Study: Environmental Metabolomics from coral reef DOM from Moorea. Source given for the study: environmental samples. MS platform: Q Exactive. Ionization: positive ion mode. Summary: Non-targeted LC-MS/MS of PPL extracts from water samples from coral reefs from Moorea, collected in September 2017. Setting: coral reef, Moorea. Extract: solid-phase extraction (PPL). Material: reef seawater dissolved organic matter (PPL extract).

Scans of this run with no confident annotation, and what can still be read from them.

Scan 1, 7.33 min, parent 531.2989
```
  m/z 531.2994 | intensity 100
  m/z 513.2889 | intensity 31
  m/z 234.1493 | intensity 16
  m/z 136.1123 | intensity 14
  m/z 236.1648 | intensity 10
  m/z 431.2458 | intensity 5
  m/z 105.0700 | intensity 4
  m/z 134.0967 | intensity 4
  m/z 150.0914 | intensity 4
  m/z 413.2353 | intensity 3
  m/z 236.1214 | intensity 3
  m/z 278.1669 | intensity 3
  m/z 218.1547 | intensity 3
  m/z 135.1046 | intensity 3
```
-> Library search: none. Ranked ion formulas (unconfirmed): C29H44N2O5P+ (96% of fragment height); C30H44ClN2O4+ (96% of fragment height). The first would be C29H43N2O5P as [M+H]+. If C29H44N2O5P+: main product ions: 513.2889 C29H42N2O4P+, 431.2458 C24H36N2O3P+, 236.1648 C14H22NO2+, 234.1493 C14H20NO2+, 218.1547 C14H20NO+, 150.0914 C9H12NO+, 136.1123 C9H14N+, 134.0967 C9H12N+, 105.0700 C8H9+. Neutral losses: H2O to 513.2889.

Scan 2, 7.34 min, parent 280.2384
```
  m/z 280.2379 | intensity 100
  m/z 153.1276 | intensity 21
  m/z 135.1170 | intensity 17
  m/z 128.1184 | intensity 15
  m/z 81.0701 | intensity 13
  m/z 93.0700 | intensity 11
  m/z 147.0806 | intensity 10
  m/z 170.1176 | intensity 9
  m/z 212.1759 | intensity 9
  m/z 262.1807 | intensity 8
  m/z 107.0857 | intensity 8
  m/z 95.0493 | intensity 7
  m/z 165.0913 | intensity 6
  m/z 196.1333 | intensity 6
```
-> Ion formula probably C16H30N3O+. This spectrum alone may not be enough to confirm it. Confidence 0.51.
Assigned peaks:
m/z 81.0701 C6H9+
m/z 93.0700 C7H9+
m/z 95.0493 C6H7O+
m/z 107.0857 C8H11+
m/z 128.1184 C6H14N3+
m/z 135.1170 C10H15+
m/z 147.0806 C10H11O+
m/z 153.1276 C10H17O+
m/z 212.1759 C11H22N3O+
m/z 280.2379 C16H30N3O+ precursor

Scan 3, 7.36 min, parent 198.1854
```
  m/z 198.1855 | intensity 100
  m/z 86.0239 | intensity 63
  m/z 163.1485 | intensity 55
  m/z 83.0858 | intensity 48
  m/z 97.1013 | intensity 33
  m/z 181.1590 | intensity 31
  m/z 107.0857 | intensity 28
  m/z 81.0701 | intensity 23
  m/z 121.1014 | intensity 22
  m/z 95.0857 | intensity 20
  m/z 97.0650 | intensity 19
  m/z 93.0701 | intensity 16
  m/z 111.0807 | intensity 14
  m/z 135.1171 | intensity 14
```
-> Ion formula C12H24NO+; adduct and structure open. Confidence 1.00.
Assigned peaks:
m/z 81.0701 C6H9+
m/z 83.0858 C6H11+
m/z 93.0701 C7H9+
m/z 95.0857 C7H11+
m/z 97.0650 C6H9O+
m/z 97.1013 C7H13+
m/z 107.0857 C8H11+
m/z 111.0807 C7H11O+
m/z 121.1014 C9H13+
m/z 135.1171 C10H15+
m/z 163.1485 C12H19+
m/z 181.1590 C12H21O+
m/z 198.1855 C12H24NO+ precursor

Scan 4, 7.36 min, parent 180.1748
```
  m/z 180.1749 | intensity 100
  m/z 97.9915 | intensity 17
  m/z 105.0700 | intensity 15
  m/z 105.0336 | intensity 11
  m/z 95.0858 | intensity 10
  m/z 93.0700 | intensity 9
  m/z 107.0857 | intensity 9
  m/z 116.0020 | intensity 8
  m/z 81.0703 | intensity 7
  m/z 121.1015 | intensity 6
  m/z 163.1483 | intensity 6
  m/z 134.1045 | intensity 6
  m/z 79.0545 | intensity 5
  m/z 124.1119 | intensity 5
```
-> Ion formula C12H22N+; adduct and structure open. Possibly formed in the source.

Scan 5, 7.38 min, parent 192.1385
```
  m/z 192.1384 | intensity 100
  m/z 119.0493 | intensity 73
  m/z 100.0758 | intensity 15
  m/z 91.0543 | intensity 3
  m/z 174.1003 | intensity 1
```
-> [M+H]+ of C12H17NO; best candidate, uncertain: DEET, CCN(CC)C(=O)c1cccc(C)c1. Confidence 0.52.
Assigned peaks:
m/z 100.0758 C5H10NO+
m/z 119.0493 C8H7O+
m/z 192.1384 C12H18NO+ precursor
Candidates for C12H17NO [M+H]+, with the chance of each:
DEET, CCN(CC)C(=O)c1cccc(C)c1 52%
something else 48%

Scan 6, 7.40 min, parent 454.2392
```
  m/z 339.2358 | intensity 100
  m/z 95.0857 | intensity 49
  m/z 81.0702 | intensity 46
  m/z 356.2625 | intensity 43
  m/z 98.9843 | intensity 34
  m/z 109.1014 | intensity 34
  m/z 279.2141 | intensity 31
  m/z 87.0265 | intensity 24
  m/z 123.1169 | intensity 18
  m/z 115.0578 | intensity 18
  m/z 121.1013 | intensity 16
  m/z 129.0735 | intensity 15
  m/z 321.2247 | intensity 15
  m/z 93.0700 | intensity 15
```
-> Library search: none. No formula scored well. Neutral losses: H3PO4 to 356.2625. Low-mass fragments fit 123.1169 C9H15+, 121.1013 C9H13+, 109.1014 C8H13+, 95.0857 C7H11+, 93.0700 C7H9+, 81.0702 C6H9+.

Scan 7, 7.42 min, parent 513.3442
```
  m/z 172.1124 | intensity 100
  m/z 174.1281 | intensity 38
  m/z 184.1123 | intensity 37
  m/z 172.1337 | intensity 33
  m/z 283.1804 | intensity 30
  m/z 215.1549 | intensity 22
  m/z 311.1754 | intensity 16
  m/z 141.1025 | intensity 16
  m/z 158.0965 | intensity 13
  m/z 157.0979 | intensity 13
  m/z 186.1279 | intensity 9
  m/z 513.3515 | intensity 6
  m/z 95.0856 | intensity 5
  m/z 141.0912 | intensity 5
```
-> C29H45N4O4+; most likely C29H44N4O4 as [M+H]+. No structure assigned. Confidence 0.84.
Assigned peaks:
m/z 95.0856 C7H11+
m/z 141.0912 C8H13O2+
m/z 141.1025 C7H13N2O+
m/z 157.0979 C7H13N2O2+
m/z 158.0965 C11H12N+
m/z 172.1124 C12H14N+
m/z 172.1337 C9H18NO2+
m/z 174.1281 C12H16N+
m/z 184.1123 C13H14N+
m/z 186.1279 C13H16N+
m/z 215.1549 C14H19N2+
m/z 283.1804 C18H23N2O+
m/z 311.1754 C19H23N2O2+
Candidates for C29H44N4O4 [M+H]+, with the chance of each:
Hemiasterlin C, CNC(C(=O)NC(C(=O)N(C)C(C=C(C)C(=O)O)C(C)C)C(C)C)C(C)(C)c1cn(C)c2ccccc12 38%
CNC(C(=O)NC(C(=O)NC(C=C(C)C(=O)O)C(C)C)C(C)(C)C)C(C)(C)c1cn(C)c2ccccc12 15%
CNC(C(=O)NC(C(=O)N(C)C(C=C(C)C(=O)O)C(C)C)C(C)(C)C)C(C)(C)c1c[nH]c2ccccc12 8%
CC(=CC(C(C)C)N(C)C(=O)C(NC(=O)C(N)C(C)(C)c1cn(C)c2ccccc12)C(C)(C)C)C(=O)O 4%
something else 35%

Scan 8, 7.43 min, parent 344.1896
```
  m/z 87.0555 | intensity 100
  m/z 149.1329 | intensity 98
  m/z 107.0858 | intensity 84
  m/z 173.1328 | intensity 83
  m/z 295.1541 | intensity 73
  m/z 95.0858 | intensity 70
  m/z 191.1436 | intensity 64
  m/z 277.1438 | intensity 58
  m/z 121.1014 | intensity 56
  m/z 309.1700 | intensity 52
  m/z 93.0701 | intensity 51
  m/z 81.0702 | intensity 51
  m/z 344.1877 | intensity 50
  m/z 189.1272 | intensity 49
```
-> C17H30NO4S+; most likely C17H29NO4S as [M+H]+. No structure assigned. A better scan would help confirm this. Confidence 0.78.
Assigned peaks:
m/z 81.0702 C6H9+
m/z 93.0701 C7H9+
m/z 95.0858 C7H11+
m/z 107.0858 C8H11+
m/z 121.1014 C9H13+
m/z 149.1329 C11H17+
m/z 173.1328 C13H17+
m/z 189.1272 C13H17O+
m/z 191.1436 C13H19O+
m/z 344.1877 C17H30NO4S+ precursor
